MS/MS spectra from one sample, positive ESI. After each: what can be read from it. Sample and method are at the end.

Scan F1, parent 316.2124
102.091	100 "C5H12NO+"
123.117	44 "C9H15+"
115.040	18 "C5H7O3+"
316.212	18 "C16H30NO5+ precursor"
128.107	11 "C7H14NO+"
84.081	9 "C5H10N+"
81.070	8 "C6H9+"
103.093	6
95.084	5
124.120	5
87.044	4 "C4H7O2+"
184.171	3
Assignment: C16H30NO5+; most likely C16H29NO5 as [M+H]+. No structure assigned. Class: Fatty Acyls. It comes off at 2.5 min.
Chance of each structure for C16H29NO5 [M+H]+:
  COC(=O)CCC(=O)OCCN1C(C)(C)CC(O)CC1(C)C 11%
  CC1(C)CC(OC(=O)CCCC(=O)O)CC(C)(C)N1CCO (in silico) 3%
  COC(=O)CCC(=O)OC1CC(C)(C)N(CCO)C(C)(C)C1 (in silico) 3%
  not listed 83%

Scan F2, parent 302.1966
202.107	100 "C9H16NO4+"
145.052	48
302.197	21 "C15H28NO5+ precursor"
126.053	18
200.046	14
162.077	13 "C6H12NO4+"
203.115	13
188.938	11
102.093	10 "C5H12NO+"
84.080	10 "C5H10N+"
153.998	10
52.962	10
98.976	10
107.862	9
204.018	9
85.063	9 "C5H9O+"
146.059	9 "C9H8NO+"
174.997	9
231.063	8
145.094	8
160.043	8
182.962	8
155.972	8
265.137	8
188.090	7
257.148	7
226.930	7
228.127	7
Assignment: C15H28NO5+; most likely C15H27NO5 as [M+H]+. No structure assigned. This scan alone may not settle the call. It comes off at 0.6 min.
Chance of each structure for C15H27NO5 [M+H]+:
  CC1(C)CC(O)CC(C)(C)N1CCOC(=O)CCC(=O)O 17%
  CC1(C)CC(O)CC(C)(C)N1CCOC(=O)CCOC=O 14%
  not listed 69%

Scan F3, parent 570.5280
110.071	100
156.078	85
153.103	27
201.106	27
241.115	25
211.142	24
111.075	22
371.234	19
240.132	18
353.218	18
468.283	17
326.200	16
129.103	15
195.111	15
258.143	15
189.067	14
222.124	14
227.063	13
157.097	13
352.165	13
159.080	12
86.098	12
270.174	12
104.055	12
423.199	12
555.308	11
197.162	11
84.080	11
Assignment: Small ions: 86.098 C5H12N+, 84.080 C5H10N+. It comes off at 3.2 min.

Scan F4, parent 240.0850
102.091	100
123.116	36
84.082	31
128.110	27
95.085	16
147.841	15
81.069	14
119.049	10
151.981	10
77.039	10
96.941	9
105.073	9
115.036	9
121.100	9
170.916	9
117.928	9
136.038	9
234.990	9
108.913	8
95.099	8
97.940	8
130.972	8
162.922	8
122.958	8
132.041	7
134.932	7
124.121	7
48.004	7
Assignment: Small ions: 84.082 C5H10N+, 77.039 C6H5+. It comes off at 2.2 min.

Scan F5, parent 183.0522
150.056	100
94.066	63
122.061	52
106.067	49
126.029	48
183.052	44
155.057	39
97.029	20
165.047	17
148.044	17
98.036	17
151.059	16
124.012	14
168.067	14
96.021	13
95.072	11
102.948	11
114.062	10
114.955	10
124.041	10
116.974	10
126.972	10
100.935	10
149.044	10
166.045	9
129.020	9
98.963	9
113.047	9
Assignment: The ion is C6H7N4O3+. This scan alone may not settle the call. Much of the strong signal is not assigned to this ion. It comes off at 0.5 min.

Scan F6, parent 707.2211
365.106	100
366.109	14
365.184	14 "C16H29O9+"
204.087	11
367.104	8
622.025	7
122.925	6
338.964	6
181.076	5
306.068	5
526.051	5
463.448	5
305.981	4
450.678	4
315.897	4
295.977	4
308.022	4
570.920	4
234.904	4
544.836	4
693.860	4
338.927	4
380.917	4
474.520	4
373.977	3
535.191	3
573.002	3
395.833	3
Assignment: Ion formula probably C24H44NaO22+. This scan alone may not settle the call. It comes off at 0.9 min.

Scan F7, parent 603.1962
321.102	100
204.044	79
441.144	75
279.092	73 "C12H15N4O2S+"
603.197	62 "C24H35N4O12S+ precursor"
186.034	42
318.062	41
124.086	34 "C6H10N3+"
156.012	29 "C6H6NO2S+"
108.045	20 "C6H6NO+"
442.149	19
321.143	18
134.062	17
152.084	17 "C4H14N3OS+"
365.111	17
254.103	16 "C12H16NO5+"
286.092	16
127.043	16
322.106	15
198.074	15
280.099	15
157.014	14
198.030	14
118.077	12
152.060	12
238.113	12
85.030	12
122.061	12 "C7H8NO+"
Assignment: Tentatively Cc1cc(C)nc(NS(=O)(=O)c2ccc(NC3OC(CO)C(OC4OC(CO)C(O)C(O)C4O)C(O)C3O)cc2)n1 or a related isomer (C24H34N4O12S, [M+H]+). It comes off at 1.1 min.
Chance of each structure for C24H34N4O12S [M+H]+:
  Cc1cc(C)nc(NS(=O)(=O)c2ccc(NC3OC(CO)C(OC4OC(CO)C(O)C(O)C4O)C(O)C3O)cc2)n1 57%
  not listed 43%

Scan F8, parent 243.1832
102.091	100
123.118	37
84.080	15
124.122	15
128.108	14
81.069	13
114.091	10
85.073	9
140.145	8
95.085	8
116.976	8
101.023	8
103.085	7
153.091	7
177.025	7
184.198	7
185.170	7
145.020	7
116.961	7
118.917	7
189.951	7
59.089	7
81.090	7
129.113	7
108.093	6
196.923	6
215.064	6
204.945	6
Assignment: Small ions: 140.145 C9H18N+, 123.118 C9H15+, 84.080 C5H10N+. It comes off at 2.1 min.

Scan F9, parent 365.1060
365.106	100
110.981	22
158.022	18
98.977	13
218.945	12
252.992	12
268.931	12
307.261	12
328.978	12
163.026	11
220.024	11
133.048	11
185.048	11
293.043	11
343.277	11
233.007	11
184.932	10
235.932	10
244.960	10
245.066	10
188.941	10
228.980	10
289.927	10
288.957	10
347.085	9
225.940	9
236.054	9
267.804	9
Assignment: Ion formula probably C12H22NaO11+. This scan alone may not settle the call. Much of the strong signal is not assigned to this ion. It comes off at 1.5 min.

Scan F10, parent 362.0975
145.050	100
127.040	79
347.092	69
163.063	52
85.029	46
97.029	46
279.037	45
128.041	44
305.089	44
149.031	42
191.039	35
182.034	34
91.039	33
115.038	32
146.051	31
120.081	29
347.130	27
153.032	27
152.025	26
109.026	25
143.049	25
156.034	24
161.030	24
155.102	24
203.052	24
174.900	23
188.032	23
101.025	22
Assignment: Precursor loses C6H12O6 to 182.034. Candidate ion formulas, none certain: C16H16N3O7+, score 0.21. It comes off at 0.6 min.

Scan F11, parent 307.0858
307.086	100 "C13H15N4O3S+ precursor"
124.087	93 "C6H10N3+"
241.109	93 "C13H13N4O+ loss of H2O2S"
123.079	65
120.044	62 "C7H6NO+"
204.044	59 "C6H10N3O3S+"
186.034	52 "C6H8N3O2S+"
184.007	51 "C7H6NO3S+"
213.113	40 "C12H13N4+ loss of CH2O3S"
136.039	35 "C7H6NO2+"
148.053	35 "C4H10N3OS+"
96.067	24
108.045	20 "C6H6NO+"
125.091	18
93.034	17 "C6H5O+"
214.092	16
137.044	16
242.112	15
95.061	13 "C5H7N2+"
239.103	12
188.027	12 "C9H6N3S+"
122.071	12 "C6H8N3+"
214.117	11
96.044	10 "C5H6NO+"
126.077	9
125.073	9 "C6H9N2O+"
139.081	9
198.105	9 "C12H12N3+"
Assignment: [M+H]+ of C13H14N4O3S; best candidate, uncertain: Cc1cc(C)nc(NS(=O)(=O)c2ccc(NC=O)cc2)n1. It comes off at 2.9 min.
Chance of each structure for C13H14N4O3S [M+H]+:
  Cc1cc(C)nc(NS(=O)(=O)c2ccc(NC=O)cc2)n1 69%
  not listed 31%

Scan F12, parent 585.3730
585.372	100 "C30H53N2O9+ precursor"
202.107	65 "C9H16NO4+"
102.092	48 "C5H12NO+"
402.209	18 "C19H32NO8+"
128.105	16
123.116	13 "C9H15+"
386.267	12
310.174	11
421.214	10
103.098	10
231.096	10 "C9H15N2O5+"
385.261	10 "C21H37O6+"
147.120	10
102.050	9
197.110	9 "C13H13N2+"
253.071	9 "C12H13O6+"
115.023	9
105.069	8 "C8H9+"
175.077	8 "C11H11O2+"
200.048	8
284.190	8
305.980	8
145.050	8 "C6H9O4+"
239.121	8
373.953	8
422.206	8
217.090	8
352.233	8 "C16H34NO7+"
Assignment: Ion formula probably C30H53N2O9+. This scan alone may not settle the call. It comes off at 2.8 min.

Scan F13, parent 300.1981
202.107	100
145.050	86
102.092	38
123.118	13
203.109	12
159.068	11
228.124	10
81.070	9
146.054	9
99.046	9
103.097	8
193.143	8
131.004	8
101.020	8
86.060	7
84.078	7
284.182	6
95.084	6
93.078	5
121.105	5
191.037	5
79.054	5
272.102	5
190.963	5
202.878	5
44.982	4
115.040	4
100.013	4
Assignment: Probably not a sample metabolite as such: magnesium adduct ion, MgC12H31NO4Na+. It comes off at 3.1 min.

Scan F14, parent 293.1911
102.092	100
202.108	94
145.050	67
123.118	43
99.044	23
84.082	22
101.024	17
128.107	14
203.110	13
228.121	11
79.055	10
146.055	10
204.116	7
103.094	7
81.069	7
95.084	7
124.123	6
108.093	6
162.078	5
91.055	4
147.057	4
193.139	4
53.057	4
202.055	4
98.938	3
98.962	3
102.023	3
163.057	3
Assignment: Small ions: 123.118 C9H15+, 84.082 C5H10N+, 79.055 C6H7+. It comes off at 2.8 min.

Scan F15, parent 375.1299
243.089	100 "C12H11N4O2+"
216.077	38 "C11H10N3O2+"
172.089	30
375.129	28 "C17H19N4O6+ precursor"
285.098	21 "C14H13N4O3+ loss of C3H6O3"
244.088	19 "C16H10N3+"
260.104	17 "C13H14N3O3+"
198.066	13 "C11H8N3O+"
173.087	12
156.066	11 "C7H10NO3+"
214.094	11
186.103	9 "C11H12N3+"
357.124	9 "C17H17N4O5+ loss of H2O"
171.088	9 "C6H11N4O2+"
314.121	9
159.102	8
205.976	8
339.109	8 "C17H15N4O4+ loss of 2 H2O"
285.279	7
123.040	7 "C2H7N2O4+"
172.127	7
157.992	7
345.124	7
214.062	7 "C11H8N3O2+"
155.060	7 "C10H7N2+"
225.092	7 "C15H13O2+"
242.093	7 "C13H12N3O2+"
184.087	6 "C11H10N3+"
Assignment: Ion formula probably C17H19N4O6+. It comes off at 3.1 min.
Chance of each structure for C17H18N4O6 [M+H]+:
  1-(a-ribofuranosyl)-lumichrome, Cc1cc2nc3c(=O)[nH]c(=O)n(C4OC(CO)C(O)C4O)c3nc2cc1C 16%
  Vitamin B2 aldehyde, Cc1cc2nc3c(=O)[nH]c(=O)nc-3n(CC(O)C(O)C(O)C=O)c2cc1C 9%
  Cc1cc2nc3c(=O)[nH]c(=O)nc-3n(CC3OC(O)C(O)C3O)c2cc1C 4%
  not listed 71%

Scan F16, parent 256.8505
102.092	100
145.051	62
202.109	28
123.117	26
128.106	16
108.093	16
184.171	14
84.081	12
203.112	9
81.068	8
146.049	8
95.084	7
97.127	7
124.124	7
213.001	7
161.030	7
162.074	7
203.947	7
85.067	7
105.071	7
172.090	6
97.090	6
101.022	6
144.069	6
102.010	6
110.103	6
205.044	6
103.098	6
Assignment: Unknown. It comes off at 2.8 min.

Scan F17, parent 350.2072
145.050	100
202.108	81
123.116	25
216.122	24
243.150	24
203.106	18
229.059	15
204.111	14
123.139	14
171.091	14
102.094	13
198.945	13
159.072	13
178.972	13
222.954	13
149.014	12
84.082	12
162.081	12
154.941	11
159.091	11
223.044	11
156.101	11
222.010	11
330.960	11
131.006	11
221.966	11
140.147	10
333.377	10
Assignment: Small ions: 84.082 C5H10N+. Candidate ion formulas, none certain: C18H28N3O4+, score 0.18. It comes off at 3.3 min.

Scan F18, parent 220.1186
124.076	100 "C7H10NO+ loss of C2H8O4"
98.024	42 "C4H4NO2+"
142.087	37 "C7H12NO2+ loss of C2H6O3"
96.081	36 "C6H10N+"
202.108	28 "C9H16NO4+ loss of H2O"
220.121	26 "C9H18NO5+ precursor"
184.095	18 "C9H14NO3+ loss of 2 H2O"
166.090	15
144.959	15
81.058	15
148.097	13 "C6H14NO3+ loss of C3H4O2"
189.005	13
81.073	12
90.061	12
98.978	12
86.979	11
103.075	11 "C5H11O2+"
89.963	11
133.039	11
85.064	10 "C5H9O+"
86.948	10
140.964	10
216.976	10
131.006	10
156.109	10
112.074	10
95.049	10 "C6H7O+"
160.092	10
Assignment: [M+H]+ of C9H17NO5; best candidate, uncertain: pantothenic acid, CC(C)(CO)C(O)C(=O)NCCC(=O)O. It comes off at 0.7 min.
Chance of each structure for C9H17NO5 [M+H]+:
  pantothenic acid, CC(C)(CO)C(O)C(=O)NCCC(=O)O 58%
  not listed 42%

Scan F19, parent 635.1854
473.133	100
353.091	90
311.080	63
156.078	43 "C6H10N3O2+"
318.062	26
474.139	19
635.191	17 "C24H35N4O14S+ precursor"
354.097	16
243.143	15
355.087	13
231.092	13
575.393	12
198.024	12
284.160	12 "C13H22N3O4+"
245.107	12
92.050	12 "C6H6N+"
124.040	11 "C6H6NO2+"
258.140	11
473.542	11
394.869	11
136.041	11 "C7H6NO2+"
163.057	11 "C10H11S+"
129.102	10 "C6H13N2O+"
91.040	10 "C3H7O3+"
180.072	10
127.037	10
126.055	10 "C6H8NO2+"
252.080	10
Assignment: Tentatively COc1cc(NS(=O)(=O)c2ccc(NC3OC(CO)C(OC4OC(CO)C(O)C(O)C4O)C(O)C3O)cc2)nc(OC)n1 or a related isomer (C24H34N4O14S, [M+H]+). This scan alone may not settle the call. It comes off at 3.3 min.
Chance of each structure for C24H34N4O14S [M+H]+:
  COc1cc(NS(=O)(=O)c2ccc(NC3OC(CO)C(OC4OC(CO)C(O)C(O)C4O)C(O)C3O)cc2)nc(OC)n1 69%
  not listed 31%

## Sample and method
Organism: Homo sapiens
MS platform: maXis
Method: RPLC positive mode, maXis impact HD
Material: breast milk
Data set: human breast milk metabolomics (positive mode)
Tags: breast milk, prenatal, drugs
MassIVE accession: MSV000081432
